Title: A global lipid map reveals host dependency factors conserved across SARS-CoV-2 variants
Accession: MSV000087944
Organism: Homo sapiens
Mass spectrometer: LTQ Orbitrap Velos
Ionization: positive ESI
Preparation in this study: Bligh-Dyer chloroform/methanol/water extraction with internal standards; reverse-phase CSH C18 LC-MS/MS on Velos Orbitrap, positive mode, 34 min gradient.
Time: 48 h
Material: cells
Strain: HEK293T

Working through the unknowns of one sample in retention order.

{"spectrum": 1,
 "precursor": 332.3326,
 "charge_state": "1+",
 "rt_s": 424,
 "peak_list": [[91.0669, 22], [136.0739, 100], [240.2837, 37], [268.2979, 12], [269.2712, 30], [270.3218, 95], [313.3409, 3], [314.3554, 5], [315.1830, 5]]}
Best ion formula, uncertain: C23H42N+. This scan alone may not settle the call. Some main peaks are unassigned, so the spectrum may be mixed.

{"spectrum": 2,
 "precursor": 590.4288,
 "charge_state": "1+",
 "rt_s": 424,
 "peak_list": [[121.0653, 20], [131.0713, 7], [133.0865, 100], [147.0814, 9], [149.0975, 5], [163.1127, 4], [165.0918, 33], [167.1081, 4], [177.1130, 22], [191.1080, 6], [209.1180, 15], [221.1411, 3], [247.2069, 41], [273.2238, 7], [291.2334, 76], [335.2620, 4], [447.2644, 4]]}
Tentatively CCCCCCCCCc1ccc(OCCOCCOCCOCCOCCOCCOCCOCCO)cc1 or a related isomer (C31H56O9, [M+NH4]+). Confidence 0.52.
Peaks:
- 121.0653: C8H9O+
- 131.0713: C6H11O3+
- 147.0814: C10H11O+
- 149.0975: C10H13O+
- 163.1127: C11H15O+
- 165.0918: C10H13O2+
- 191.1080: C12H15O2+
- 209.1180: C12H17O3+
- 247.2069: C17H27O+
- 291.2334: C19H31O2+
Structure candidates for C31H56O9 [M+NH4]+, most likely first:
- CCCCCCCCCc1ccc(OCCOCCOCCOCCOCCOCCOCCOCCO)cc1: 0.29
- CCC(C)CCC(CC)c1ccc(OCCOCCOCCOCCOCCOCCOCCOCCO)cc1: 0.04
- CCCCCCC(C)(C)c1ccc(OCCOCCOCCOCCOCCOCCOCCOCCO)cc1: 0.04
- CCCCC(CCCC)c1ccc(OCCOCCOCCOCCOCCOCCOCCOCCO)cc1: 0.03
- something else: 0.60

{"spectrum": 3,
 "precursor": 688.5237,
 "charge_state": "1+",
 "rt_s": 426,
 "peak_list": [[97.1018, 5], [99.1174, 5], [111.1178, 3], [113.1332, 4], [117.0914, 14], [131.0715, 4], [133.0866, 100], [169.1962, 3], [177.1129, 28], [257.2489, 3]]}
Tentatively CCCCCCCCCCCCOCCOCCOCCOCCOCCOCCOCCOCCOCCOCCOCCO or a related isomer (C34H70O12, [M+NH4]+). Class: Organooxygen compounds. Confidence 0.69.
Peaks:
- 97.1018: C7H13+
- 99.1174: C7H15+
- 117.0914: C6H13O2+
- 131.0715: C6H11O3+
- 133.0866: C6H13O3+
- 177.1129: C8H17O4+
Structure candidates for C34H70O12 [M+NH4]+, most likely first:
- CCCCCCCCCCCCOCCOCCOCCOCCOCCOCCOCCOCCOCCOCCOCCO: 0.69
- something else: 0.31

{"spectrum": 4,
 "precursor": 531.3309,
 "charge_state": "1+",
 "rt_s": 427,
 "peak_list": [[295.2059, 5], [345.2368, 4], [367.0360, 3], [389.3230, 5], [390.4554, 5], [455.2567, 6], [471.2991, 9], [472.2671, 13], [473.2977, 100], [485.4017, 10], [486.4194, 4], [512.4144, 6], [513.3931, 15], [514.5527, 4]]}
Best ion formula, uncertain: C29H48NaO7+. Some main peaks are unassigned, so the spectrum may be mixed.

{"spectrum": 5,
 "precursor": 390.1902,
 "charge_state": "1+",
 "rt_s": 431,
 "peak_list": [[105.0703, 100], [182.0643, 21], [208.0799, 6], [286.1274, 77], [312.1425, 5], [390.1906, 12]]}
Best ion formula, uncertain: C25H28NOS+. Confidence 0.61.
Peaks:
- 105.0703: C8H9+
- 182.0643: C9H12NOS+
- 208.0799: C11H14NOS+
- 286.1274: C17H20NOS+
- 312.1425: C19H22NOS+ loss of C6H6
- 390.1906: C25H28NOS+ precursor

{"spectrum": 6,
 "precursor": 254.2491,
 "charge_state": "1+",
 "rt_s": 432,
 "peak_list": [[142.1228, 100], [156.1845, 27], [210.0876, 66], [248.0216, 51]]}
Best ion formula, uncertain: C16H32NO+. Some main peaks are unassigned, so the spectrum may be mixed.

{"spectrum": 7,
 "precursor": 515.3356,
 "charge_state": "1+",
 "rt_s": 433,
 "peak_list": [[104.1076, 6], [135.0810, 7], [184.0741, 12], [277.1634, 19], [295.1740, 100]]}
Small ions: 135.0810 C9H11O+, 104.1076 C5H14NO+.

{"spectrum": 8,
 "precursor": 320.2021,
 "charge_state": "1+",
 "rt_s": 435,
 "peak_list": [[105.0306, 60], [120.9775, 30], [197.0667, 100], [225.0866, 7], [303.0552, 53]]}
Best ion formula, uncertain: C22H26NO+. This scan alone may not settle the call. Some main peaks are unassigned, so the spectrum may be mixed.

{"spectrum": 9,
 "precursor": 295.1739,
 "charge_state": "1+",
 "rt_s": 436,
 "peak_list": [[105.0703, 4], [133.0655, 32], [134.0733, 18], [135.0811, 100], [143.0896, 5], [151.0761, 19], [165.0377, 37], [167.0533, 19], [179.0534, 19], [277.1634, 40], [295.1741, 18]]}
Best ion formula, uncertain: C17H27O2S+. Confidence 0.79.
Peaks:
- 133.0655: C9H9O+
- 134.0733: C9H10O+•
- 135.0811: C9H11O+
- 143.0896: C8H15S+
- 151.0761: C9H11O2+
- 165.0377: C9H9OS+
- 167.0533: C9H11OS+
- 179.0534: C10H11OS+
- 277.1634: C17H25OS+ loss of H2O
- 295.1741: C17H27O2S+ precursor

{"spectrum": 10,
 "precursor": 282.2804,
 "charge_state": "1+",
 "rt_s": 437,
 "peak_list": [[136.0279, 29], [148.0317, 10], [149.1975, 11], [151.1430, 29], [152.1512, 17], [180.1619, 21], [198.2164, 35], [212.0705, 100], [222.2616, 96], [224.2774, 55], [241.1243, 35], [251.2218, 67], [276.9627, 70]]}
Best ion formula, uncertain: C18H36NO+. This scan alone may not settle the call. Some main peaks are unassigned, so the spectrum may be mixed.

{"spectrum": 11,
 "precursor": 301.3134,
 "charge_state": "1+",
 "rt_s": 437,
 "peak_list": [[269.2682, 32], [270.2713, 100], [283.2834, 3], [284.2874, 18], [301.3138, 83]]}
Best ion formula, uncertain: C18H39N2O+. The selected precursor is its M+2 isotope peak.

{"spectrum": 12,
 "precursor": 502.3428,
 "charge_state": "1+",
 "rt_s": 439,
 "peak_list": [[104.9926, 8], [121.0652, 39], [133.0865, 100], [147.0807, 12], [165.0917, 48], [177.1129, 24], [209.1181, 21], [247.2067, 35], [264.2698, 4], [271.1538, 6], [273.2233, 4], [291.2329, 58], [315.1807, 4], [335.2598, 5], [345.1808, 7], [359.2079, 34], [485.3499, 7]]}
Small ions: 133.0865 C6H13O3+, 121.0652 C8H9O+. Commonly read as 133.0865 (polyethylene glycol unit), though other structures fit.

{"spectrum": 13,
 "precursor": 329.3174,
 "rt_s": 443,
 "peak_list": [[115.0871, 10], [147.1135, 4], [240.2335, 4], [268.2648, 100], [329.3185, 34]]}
Best ion formula, uncertain: C19H41N2O2+. Confidence 0.87.
Peaks:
- 115.0871: C5H11N2O+
- 240.2335: C15H30NO+ loss of C4H11NO
- 268.2648: C17H34NO+ loss of C2H7NO
- 329.3185: C19H41N2O2+ precursor
Structure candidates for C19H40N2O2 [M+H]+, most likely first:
- N,N-dimethyl-3-(tetradecanoylamino)propan-1-amine oxide, CCCCCCCCCCCCCC(=O)NCCC[N+](C)(C)[O-]: 0.27
- something else: 0.73

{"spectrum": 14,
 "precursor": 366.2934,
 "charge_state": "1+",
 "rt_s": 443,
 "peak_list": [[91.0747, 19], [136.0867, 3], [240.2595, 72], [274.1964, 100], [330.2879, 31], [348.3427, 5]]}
Ion formula C23H41ClN+; adduct and structure open. This scan alone may not settle the call. Some main peaks are unassigned, so the spectrum may be mixed.

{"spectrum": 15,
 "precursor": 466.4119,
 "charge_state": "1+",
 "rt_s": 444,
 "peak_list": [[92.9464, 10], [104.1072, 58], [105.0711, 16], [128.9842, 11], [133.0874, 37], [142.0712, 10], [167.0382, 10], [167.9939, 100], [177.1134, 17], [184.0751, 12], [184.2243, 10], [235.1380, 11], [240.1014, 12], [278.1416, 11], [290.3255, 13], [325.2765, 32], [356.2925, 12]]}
Ion formula C25H56NO6+; adduct and structure open. This scan alone may not settle the call.

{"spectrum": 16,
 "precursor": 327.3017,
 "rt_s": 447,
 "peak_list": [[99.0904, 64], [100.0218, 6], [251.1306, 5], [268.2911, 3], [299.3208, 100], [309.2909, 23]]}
Best ion formula, uncertain: C19H39N2O2+. Some main peaks are unassigned, so the spectrum may be mixed.

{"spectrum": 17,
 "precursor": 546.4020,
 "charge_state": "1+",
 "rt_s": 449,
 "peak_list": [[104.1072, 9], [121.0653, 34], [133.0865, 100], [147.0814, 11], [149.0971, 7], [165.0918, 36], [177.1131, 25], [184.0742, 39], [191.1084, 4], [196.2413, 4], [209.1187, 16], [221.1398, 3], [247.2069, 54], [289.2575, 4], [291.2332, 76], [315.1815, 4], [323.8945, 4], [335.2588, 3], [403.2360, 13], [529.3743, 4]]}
Tentative formulas, best first: C29H56NO8+ 0.86. If C29H56NO8+: main product ions: 315.1815 C16H27O6+, 291.2332 C19H31O2+, 247.2069 C17H27O+, 209.1187 C12H17O3+, 191.1084 C12H15O2+, 165.0918 C10H13O2+, 149.0971 C10H13O+, 147.0814 C10H11O+, 121.0653 C8H9O+.

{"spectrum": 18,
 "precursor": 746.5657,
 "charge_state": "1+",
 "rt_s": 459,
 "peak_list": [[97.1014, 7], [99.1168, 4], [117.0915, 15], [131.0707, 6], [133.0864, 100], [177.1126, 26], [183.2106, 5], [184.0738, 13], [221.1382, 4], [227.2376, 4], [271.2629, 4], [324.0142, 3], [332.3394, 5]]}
Tentatively CCCCCCCCCCCCCOCCOCCOCCOCCOCCOCCOCCOCCOCCOCCOCCOCCO or a related isomer (C37H76O13, [M+NH4]+). Class: Organooxygen compounds. Confidence 0.50.
Peaks:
- 97.1014: C7H13+
- 99.1168: C7H15+
- 117.0915: C6H13O2+
- 131.0707: C6H11O3+
- 133.0864: C6H13O3+
- 177.1126: C8H17O4+
- 183.2106: C13H27+
- 184.0738: C9H12O4+•
Structure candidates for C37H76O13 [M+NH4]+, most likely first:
- CCCCCCCCCCCCCOCCOCCOCCOCCOCCOCCOCCOCCOCCOCCOCCOCCO: 0.35
- CC(C)CCCCCCCCCCOCCOCCOCCOCCOCCOCCOCCOCCOCCOCCOCCOCCO: 0.06
- something else: 0.59

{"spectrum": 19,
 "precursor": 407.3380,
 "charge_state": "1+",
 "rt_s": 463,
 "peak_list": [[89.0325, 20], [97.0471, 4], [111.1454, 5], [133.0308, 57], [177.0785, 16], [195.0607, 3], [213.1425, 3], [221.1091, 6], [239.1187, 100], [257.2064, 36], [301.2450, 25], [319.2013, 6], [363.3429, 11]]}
Ion formula C22H47O6+; adduct and structure open. This scan alone may not settle the call. Some main peaks are unassigned, so the spectrum may be mixed.

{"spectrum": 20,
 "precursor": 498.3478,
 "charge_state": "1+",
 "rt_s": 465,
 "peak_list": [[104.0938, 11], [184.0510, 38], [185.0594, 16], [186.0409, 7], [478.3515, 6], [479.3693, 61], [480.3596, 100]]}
Best ion formula, uncertain: C24H51NO7P+. The selected precursor is its M+2 isotope peak.

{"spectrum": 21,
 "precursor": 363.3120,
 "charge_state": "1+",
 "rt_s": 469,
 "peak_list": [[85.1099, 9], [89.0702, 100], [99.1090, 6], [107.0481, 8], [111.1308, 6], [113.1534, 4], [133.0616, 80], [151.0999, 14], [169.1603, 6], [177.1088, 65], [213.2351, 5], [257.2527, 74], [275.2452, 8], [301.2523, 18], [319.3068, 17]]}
Ion formula C20H43O5+; adduct and structure open. This scan alone may not settle the call. Some main peaks are unassigned, so the spectrum may be mixed.

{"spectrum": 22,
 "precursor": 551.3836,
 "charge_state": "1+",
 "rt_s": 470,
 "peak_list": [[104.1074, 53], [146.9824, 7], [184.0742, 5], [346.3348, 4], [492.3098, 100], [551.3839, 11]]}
Best ion formula, uncertain: C32H52N2NaO4+. Another ion of the same compound would help confirm this. Confidence 0.77.
Peaks:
- 104.1074: C5H14NO+
- 184.0742: C10H11NNaO+
- 492.3098: C29H43NNaO4+ loss of C3H9N
- 551.3839: C32H52N2NaO4+ precursor
